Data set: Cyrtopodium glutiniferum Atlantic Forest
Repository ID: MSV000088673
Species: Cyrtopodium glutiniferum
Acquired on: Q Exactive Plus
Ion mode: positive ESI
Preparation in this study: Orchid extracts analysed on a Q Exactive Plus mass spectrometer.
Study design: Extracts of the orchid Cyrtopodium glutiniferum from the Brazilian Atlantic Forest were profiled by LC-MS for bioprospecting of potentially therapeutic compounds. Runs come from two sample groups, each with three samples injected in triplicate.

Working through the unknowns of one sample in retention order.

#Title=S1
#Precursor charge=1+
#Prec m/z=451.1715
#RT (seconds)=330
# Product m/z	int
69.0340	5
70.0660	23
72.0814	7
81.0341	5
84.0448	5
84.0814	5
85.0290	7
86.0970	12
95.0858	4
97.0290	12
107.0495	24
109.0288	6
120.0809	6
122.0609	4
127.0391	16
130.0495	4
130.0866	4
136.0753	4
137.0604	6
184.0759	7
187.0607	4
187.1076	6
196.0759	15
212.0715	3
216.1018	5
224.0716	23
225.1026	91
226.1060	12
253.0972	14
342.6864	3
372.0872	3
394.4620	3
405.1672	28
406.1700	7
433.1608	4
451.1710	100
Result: Assigned ions: 405.1672 C20H25N2O7+, 225.1026 C14H13N2O+, 107.0495 C7H7O+. Best ion formula, uncertain: C21H27N2O9+.

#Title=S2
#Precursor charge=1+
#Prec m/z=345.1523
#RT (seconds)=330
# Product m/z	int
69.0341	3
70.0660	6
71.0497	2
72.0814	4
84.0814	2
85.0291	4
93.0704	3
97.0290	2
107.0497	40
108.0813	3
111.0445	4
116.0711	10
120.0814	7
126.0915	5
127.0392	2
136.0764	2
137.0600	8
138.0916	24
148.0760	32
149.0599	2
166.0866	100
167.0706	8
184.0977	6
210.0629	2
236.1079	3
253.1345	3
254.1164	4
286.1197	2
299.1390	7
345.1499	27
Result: Low-mass fragments fit 148.0760 C9H10NO+, 138.0916 C8H12NO+, 120.0814 C8H10N+, 116.0711 C5H10NO2+, 107.0497 C7H7O+.

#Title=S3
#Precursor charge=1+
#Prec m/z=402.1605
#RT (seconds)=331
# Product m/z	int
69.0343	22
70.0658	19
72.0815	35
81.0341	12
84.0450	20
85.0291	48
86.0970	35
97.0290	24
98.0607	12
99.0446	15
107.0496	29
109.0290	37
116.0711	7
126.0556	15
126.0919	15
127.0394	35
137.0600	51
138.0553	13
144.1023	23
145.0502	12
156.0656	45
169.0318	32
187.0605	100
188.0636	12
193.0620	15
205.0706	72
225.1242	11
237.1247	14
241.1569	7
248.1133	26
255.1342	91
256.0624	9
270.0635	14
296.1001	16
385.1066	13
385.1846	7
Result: Best ion formula, uncertain: C14H28NO12+.

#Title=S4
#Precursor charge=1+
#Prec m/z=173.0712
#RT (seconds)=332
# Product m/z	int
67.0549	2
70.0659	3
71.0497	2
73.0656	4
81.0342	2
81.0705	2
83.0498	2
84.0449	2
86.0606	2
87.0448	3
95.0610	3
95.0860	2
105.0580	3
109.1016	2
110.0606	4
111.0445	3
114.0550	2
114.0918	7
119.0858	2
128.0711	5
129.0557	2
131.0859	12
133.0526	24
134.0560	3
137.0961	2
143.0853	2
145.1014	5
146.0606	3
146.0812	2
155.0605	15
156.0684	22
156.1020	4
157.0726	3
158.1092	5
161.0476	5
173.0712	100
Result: Peaks explained: 155.0605 C10H7N2+, 146.0606 C9H8NO+, 84.0449 C4H6NO+, 81.0342 C5H5O+. Ion C10H9N2O+, likely [M+H]+ of C10H8N2O; structure open.

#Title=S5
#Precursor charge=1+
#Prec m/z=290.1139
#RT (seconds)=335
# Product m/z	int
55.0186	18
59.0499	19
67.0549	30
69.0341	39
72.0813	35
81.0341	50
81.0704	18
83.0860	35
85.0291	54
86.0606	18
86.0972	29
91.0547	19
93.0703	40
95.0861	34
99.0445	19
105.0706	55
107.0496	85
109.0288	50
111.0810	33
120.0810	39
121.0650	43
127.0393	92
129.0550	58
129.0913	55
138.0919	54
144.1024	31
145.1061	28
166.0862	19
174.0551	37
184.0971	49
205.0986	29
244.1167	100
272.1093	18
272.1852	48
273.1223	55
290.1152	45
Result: Ion C14H16N3O4+, likely [M+H]+ of C14H15N3O4; structure open. Class: Carboxylic acids and derivatives. A better scan would help confirm this.

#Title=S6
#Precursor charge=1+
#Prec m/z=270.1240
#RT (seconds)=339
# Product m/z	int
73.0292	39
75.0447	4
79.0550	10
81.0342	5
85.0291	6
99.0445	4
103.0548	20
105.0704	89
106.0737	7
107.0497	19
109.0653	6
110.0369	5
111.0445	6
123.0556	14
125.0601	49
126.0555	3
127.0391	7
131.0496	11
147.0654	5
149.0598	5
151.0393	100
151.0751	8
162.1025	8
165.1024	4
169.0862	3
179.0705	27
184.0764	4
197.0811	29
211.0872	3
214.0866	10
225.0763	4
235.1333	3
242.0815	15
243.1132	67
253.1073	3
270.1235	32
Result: Ion formula C15H16N3O2+; adduct and structure open.

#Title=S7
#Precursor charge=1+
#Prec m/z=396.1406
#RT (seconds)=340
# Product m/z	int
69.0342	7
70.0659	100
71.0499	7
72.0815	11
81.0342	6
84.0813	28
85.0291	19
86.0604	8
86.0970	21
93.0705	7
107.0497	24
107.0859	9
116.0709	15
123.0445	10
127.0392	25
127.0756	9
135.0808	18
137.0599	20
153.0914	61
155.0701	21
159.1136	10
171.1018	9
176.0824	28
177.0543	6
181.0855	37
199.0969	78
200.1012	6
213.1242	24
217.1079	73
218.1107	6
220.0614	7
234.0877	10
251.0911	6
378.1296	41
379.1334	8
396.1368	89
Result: Losses from the precursor: C6H10O5 to 234.0877. Low-mass fragments fit 135.0808 C9H11O+, 127.0392 C6H7O3+, 116.0709 C5H10NO2+, 107.0497 C7H7O+, 86.0970 C5H12N+, 85.0291 C4H5O2+, 84.0813 C5H10N+, 72.0815 C4H10N+. Possible markers: 86.0970 (leucine or isoleucine immonium), 84.0813 (lysine or pipecolate immonium).

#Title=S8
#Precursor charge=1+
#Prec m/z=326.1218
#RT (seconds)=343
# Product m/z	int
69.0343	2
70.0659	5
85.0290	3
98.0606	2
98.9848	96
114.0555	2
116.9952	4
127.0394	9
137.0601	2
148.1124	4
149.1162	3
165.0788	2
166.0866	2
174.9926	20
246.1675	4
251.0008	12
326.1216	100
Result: Tentative formulas, best first: C13H21NNaO7+ (score 0.08, explains 75%). Low-mass fragments fit 127.0394 C6H7O3+.

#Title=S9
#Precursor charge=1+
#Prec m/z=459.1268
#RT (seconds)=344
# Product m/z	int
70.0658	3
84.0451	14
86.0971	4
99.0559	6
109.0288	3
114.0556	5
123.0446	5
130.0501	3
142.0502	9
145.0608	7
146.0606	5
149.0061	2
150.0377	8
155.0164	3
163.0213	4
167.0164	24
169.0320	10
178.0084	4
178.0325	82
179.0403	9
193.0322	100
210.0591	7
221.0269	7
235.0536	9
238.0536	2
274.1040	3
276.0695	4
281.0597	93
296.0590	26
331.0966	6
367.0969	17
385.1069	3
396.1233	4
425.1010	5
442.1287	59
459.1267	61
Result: Best ion formula, uncertain: C18H28KO11+. Another ion of the same compound would help confirm this.

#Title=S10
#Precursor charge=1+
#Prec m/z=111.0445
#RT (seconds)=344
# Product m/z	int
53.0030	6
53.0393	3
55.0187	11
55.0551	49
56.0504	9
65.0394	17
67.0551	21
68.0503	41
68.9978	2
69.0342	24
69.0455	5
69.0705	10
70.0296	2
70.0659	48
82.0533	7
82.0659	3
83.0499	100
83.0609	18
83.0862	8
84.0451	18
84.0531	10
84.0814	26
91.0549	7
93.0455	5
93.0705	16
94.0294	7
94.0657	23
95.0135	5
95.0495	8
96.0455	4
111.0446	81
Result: Losses from the precursor: CO to 83.0499, C2H2O to 69.0342, CO2 to 67.0551, CH2O2 to 65.0394. Low-mass fragments fit 95.0495 C6H7O+, 95.0135 C5H3O2+, 83.0499 C5H7O+, 69.0342 C4H5O+.

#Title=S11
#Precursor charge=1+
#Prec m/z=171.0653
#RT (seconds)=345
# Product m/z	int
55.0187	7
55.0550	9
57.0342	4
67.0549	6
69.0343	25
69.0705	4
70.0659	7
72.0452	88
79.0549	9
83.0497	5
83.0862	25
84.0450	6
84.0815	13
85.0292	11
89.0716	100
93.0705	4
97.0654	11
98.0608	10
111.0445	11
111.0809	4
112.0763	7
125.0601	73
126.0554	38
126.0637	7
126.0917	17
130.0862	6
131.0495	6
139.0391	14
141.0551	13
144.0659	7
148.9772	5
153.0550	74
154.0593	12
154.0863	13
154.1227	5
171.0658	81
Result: Losses from the precursor: H2O to 153.0550, CH2O to 141.0551, CH4O to 139.0391, CH2O2 to 125.0601. Low-mass fragments fit 153.0550 C8H9O3+, 141.0551 C7H9O3+, 139.0391 C7H7O3+, 126.0554 C6H8NO2+, 125.0601 C7H9O2+, 89.0716 C3H9N2O+, 85.0292 C4H5O2+, 83.0862 C6H11+.

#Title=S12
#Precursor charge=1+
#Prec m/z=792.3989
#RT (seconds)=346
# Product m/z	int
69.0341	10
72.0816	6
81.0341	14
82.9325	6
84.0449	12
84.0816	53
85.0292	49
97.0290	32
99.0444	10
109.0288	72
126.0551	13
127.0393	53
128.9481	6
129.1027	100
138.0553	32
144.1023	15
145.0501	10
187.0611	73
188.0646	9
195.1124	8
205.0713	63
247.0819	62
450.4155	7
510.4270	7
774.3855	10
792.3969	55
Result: Low-mass fragments fit 144.1023 C7H14NO2+, 138.0553 C7H8NO2+, 129.1027 C6H13N2O+, 127.0393 C6H7O3+, 109.0288 C6H5O2+, 97.0290 C5H5O2+, 85.0292 C4H5O2+, 81.0341 C5H5O+.

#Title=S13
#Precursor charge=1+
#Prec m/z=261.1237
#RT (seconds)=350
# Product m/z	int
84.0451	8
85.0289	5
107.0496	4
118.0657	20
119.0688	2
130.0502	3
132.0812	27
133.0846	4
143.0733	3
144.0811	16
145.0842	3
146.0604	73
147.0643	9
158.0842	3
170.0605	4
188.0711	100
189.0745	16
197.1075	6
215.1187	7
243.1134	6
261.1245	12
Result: [M+H]+ of C14H16N2O3; a weak lead is 3-(1H-indol-3-yl)-2-(2-oxopropylamino)propanoic acid, CC(=O)CNC(Cc1c[nH]c2ccccc12)C(=O)O or something close to it. Class: Indoles and derivatives.
Chance of each structure for C14H16N2O3 [M+H]+: 3-(1H-indol-3-yl)-2-(2-oxopropylamino)propanoic acid, CC(=O)CNC(Cc1c[nH]c2ccccc12)C(=O)O: 44% | CC(C=O)NC(Cc1c[nH]c2ccccc12)C(=O)O: 4% | not listed: 52%

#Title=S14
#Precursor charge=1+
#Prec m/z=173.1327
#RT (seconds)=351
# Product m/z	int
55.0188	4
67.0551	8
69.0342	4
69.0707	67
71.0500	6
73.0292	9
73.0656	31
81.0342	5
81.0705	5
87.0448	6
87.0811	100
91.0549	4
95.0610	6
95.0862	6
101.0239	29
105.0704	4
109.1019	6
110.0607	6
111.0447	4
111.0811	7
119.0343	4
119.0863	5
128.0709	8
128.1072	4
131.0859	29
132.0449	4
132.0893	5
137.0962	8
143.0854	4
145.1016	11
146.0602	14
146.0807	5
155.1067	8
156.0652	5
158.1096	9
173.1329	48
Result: Ion formula C13H17+; adduct and structure open. Another ion of the same compound would help confirm this. Much of the strong signal is not assigned to this ion.

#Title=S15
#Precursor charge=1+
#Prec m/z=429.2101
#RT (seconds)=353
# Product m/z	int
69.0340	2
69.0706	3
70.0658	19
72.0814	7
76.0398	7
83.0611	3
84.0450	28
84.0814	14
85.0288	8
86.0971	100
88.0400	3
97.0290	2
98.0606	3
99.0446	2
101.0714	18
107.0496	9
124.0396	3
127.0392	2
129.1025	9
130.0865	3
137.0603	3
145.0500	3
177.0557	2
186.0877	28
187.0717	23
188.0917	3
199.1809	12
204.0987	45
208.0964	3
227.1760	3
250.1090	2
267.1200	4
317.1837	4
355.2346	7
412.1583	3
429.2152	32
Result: Tentative formulas, best first: C17H29N6O7+ (score 0.09, explains 94%). Low-mass fragments fit 129.1025 C6H13N2O+, 107.0496 C7H7O+, 101.0714 C4H9N2O+, 86.0971 C5H12N+, 85.0288 C4H5O2+, 84.0814 C5H10N+, 84.0450 C4H6NO+, 70.0658 C4H8N+. Possible markers: 86.0971 (leucine or isoleucine immonium), 84.0450 (glutamate or glutamine fragment), 70.0658 (proline immonium).

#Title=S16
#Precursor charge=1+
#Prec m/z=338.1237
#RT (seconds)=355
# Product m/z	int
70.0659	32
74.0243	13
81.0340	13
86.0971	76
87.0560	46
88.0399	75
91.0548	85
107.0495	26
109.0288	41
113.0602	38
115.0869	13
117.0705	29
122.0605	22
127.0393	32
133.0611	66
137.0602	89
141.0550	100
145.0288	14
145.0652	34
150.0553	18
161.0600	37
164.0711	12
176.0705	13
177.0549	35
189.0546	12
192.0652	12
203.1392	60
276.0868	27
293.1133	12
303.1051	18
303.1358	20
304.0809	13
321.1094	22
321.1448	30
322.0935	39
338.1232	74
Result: Best ion formula, uncertain: C16H20NO7+.
